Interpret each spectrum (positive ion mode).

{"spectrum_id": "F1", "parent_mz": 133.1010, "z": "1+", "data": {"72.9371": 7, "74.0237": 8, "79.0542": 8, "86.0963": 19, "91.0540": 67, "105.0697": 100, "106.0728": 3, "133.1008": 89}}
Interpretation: Mass differences fit C2H4 to 105.0697, C3H6 to 91.0540. Fragments with one fitting formula: 105.0697 C8H9+, 91.0540 C7H7+, 79.0542 C6H7+. It comes off at 165 s.

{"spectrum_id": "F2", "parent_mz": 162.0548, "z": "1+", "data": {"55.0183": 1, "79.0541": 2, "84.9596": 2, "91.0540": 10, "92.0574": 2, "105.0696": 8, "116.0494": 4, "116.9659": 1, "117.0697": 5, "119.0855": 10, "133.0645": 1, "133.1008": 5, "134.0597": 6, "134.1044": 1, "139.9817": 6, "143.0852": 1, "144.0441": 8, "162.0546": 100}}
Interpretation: C9H8NO2+; most likely C9H7NO2 as [M+H]+. No structure assigned. It comes off at 165 s.

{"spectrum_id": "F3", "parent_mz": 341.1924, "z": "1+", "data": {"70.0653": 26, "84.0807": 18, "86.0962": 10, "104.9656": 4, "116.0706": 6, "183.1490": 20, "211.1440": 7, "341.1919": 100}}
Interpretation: Fragments with one fitting formula: 86.0962 C5H12N+, 84.0807 C5H10N+, 70.0653 C4H8N+. It comes off at 166 s.

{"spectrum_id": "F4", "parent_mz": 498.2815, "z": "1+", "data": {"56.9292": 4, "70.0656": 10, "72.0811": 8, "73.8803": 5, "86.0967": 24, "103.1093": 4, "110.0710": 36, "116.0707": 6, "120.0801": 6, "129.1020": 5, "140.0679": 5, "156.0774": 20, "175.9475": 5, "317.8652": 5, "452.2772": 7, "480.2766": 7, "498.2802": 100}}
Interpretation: Best ion formula, uncertain: C24H40N3O8+. Class: Carboxylic acids and derivatives. This scan alone may not settle the call. (p = 0.72). It comes off at 166 s.

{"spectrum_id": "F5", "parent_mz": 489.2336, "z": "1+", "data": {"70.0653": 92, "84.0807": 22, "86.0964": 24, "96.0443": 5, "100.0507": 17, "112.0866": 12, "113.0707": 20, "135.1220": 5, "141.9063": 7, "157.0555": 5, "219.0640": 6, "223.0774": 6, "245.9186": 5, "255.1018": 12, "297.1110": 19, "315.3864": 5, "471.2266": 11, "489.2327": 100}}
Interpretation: Formula candidates: C24H33N4O7+, score 0.18. Fragments with one fitting formula: 86.0964 C5H12N+, 84.0807 C5H10N+, 70.0653 C4H8N+. It comes off at 168 s.

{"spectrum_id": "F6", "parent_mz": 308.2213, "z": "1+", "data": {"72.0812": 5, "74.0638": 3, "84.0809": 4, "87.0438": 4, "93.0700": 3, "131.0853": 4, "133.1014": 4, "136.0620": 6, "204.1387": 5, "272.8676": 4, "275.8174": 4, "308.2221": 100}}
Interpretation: C18H30NO3+; most likely C18H29NO3 as [M+H]+. No structure assigned. (p = 0.82). It comes off at 168 s.
Possible structures (probability): Betaxolol, CC(C)NCC(O)COc1ccc(CCOCC2CC2)cc1 as [M+H]+, p=0.44 | CCN(C)CC1C(=O)OC2C1CCC(C)=CCCC1(C)OC21 as [M+H]+, p=0.04 | Bisoprolol, CC(C)NCC(O)COc1ccc(COCCOC(C)C)cc1 as [M+H-H2O]+, p=0.03 | other, p=0.49

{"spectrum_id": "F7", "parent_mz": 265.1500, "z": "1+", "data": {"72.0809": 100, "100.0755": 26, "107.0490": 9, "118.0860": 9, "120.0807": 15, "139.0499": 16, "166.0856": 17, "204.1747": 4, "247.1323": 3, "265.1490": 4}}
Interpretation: Formula candidates: C9H21N4O5+, score 0.64. If right, neutral C9H20N4O5, [M+H]+. Fragments with one fitting formula: 120.0807 C8H10N+, 100.0755 C5H10NO+, 72.0809 C4H10N+. It comes off at 170 s.

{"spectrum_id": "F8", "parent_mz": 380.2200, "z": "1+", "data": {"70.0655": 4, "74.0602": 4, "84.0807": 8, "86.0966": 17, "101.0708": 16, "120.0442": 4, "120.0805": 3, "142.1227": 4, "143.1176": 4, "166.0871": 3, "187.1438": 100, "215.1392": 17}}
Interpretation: Formula candidates: C16H34N3O5S+, score 0.11. Fragments with one fitting formula: 101.0708 C4H9N2O+, 86.0966 C5H12N+, 84.0807 C5H10N+. It comes off at 171 s.

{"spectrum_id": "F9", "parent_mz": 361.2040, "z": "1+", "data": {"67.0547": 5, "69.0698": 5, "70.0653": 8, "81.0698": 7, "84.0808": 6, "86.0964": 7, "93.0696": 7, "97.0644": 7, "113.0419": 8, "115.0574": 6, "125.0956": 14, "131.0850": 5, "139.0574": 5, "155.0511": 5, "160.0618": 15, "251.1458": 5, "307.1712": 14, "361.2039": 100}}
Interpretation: Best ion formula, uncertain: C17H30NO7+. The selected precursor is its M+1 isotope peak. (p = 0.51). It comes off at 171 s.

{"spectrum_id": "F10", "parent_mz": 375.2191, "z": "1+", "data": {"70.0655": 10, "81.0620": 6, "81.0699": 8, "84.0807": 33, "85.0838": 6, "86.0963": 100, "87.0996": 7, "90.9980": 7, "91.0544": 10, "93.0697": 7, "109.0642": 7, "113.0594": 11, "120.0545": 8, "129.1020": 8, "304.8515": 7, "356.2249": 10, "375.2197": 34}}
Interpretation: Fragments with one fitting formula: 113.0594 C6H9O2+, 86.0963 C5H12N+, 84.0807 C5H10N+. It comes off at 171 s.

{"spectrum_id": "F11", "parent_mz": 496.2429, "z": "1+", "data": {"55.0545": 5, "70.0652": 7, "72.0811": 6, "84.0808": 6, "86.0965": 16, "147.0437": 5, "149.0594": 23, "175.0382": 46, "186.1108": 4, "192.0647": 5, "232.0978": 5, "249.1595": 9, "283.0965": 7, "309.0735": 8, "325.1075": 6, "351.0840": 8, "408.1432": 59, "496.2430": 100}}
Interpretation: C27H34N3O6+; most likely C27H33N3O6 as [M+H]+. No structure assigned. This scan alone may not settle the call. (p = 0.91). It comes off at 172 s.
Possible structures for C27H33N3O6 [M+H]+ (probability): COc1ccc2cc1Oc1cc(cc(OC)c1O)C=CC(=O)NCCCCNCCCNC(=O)C=C2, p=0.06 | COc1cc2ccc1Oc1cc(cc(OC)c1O)C=CC(=O)NCCCCNCCCNC(=O)C=C2 (in silico), p=0.04 | COc1c2ccc(c1OC)Oc1cc(ccc1O)C=CC(=O)NCCCNCCCCNC(=O)C=C2, p=0.03 | other, p=0.87

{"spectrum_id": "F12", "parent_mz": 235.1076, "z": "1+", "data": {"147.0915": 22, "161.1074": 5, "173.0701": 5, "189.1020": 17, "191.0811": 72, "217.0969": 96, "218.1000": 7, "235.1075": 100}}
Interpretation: [M+H]+ of C12H14N2O3; best candidate, uncertain: 4-(2-hydroxyethyl)-6,7-dimethyl-1H-quinoxaline-2,3-dione, Cc1cc2[nH]c(=O)c(=O)n(CCO)c2cc1C. (p = 0.56). It comes off at 172 s.
Possible structures for C12H14N2O3 [M+H]+ (probability): 4-(2-hydroxyethyl)-6,7-dimethyl-1H-quinoxaline-2,3-dione, Cc1cc2[nH]c(=O)c(=O)n(CCO)c2cc1C, p=0.56 | other, p=0.44

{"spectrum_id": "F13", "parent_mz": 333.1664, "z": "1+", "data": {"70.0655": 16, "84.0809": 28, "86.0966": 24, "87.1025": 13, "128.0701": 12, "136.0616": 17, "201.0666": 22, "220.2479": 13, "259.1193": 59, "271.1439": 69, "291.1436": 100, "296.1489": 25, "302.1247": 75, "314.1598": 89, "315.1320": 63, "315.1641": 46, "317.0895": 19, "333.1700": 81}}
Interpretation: Best ion formula, uncertain: C15H21N6O3+. This scan alone may not settle the call. (p = 0.69). It comes off at 173 s.

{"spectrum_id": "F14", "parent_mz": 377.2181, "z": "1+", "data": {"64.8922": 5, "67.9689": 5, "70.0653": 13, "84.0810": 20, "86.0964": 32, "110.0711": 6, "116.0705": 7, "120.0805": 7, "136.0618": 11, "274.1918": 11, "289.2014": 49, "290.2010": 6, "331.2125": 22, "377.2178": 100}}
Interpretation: Formula candidates: C19H29N4O4+, score 0.36; C17H34N2O5P+, score 0.09. Mass differences fit CH2O2 to 331.2125. Fragments with one fitting formula: 86.0964 C5H12N+, 84.0810 C5H10N+, 70.0653 C4H8N+. It comes off at 174 s.

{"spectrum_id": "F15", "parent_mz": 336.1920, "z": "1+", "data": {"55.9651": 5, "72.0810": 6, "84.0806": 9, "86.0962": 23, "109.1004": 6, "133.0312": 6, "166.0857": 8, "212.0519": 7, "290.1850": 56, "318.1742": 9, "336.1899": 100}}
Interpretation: Best ion formula, uncertain: C17H26N3O4+. This scan alone may not settle the call. (p = 0.54). It comes off at 174 s.
Possible structures for C17H25N3O4 [M+H]+ (probability): Ile-Gly-Phe, CCC(C)C(N)C(=O)NCC(=O)NC(Cc1ccccc1)C(=O)O, p=0.27 | Leu-Gly-Phe, CC(C)CC(N)C(=O)NCC(=O)NC(Cc1ccccc1)C(=O)O, p=0.07 | other, p=0.66

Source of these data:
Sample origin: Mus musculus
Acquired on: Q Exactive
Method: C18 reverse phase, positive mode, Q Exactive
Latitude and longitude as deposited: 42.06 N, 87.67 W
Material: stool
Sleep: ad libitum
Extract: methanol-water (1:1)
Treatment: BBS (control)
Time: necropsy
Strain: C57BL/6N
Dataset: ONR Primary - Stool
Accession: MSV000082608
